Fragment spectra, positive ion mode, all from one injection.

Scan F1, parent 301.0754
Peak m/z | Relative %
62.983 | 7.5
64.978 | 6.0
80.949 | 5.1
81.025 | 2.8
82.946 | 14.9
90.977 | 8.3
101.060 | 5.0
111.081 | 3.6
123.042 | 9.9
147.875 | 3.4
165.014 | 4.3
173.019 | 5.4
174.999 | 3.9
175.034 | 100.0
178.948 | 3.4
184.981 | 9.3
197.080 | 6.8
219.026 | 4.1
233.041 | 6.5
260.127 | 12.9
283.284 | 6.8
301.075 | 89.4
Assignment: Tentative composition C18H15NaOP+. This ion alone may not settle the call. Much of the strong signal is not assigned to this ion. Eluted at 6.2 min.

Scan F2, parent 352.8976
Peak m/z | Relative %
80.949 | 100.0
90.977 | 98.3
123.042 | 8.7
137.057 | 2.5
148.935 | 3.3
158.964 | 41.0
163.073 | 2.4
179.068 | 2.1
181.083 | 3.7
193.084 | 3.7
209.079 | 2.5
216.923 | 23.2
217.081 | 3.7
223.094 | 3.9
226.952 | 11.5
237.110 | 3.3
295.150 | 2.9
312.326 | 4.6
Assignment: Likely inorganic or metal-containing ion. Confidence 0.80. Eluted at 6.3 min.

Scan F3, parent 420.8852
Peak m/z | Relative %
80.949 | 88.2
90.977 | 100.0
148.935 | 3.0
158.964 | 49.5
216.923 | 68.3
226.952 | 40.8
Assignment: Likely inorganic or metal-containing ion. Confidence 0.80. Eluted at 6.3 min.

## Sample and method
Instrument: Q Exactive
Material: phenylalanine-conjugated bile acid standard
Run type: standard
Data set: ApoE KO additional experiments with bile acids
Keywords: Fecal, Mice, Bile acids
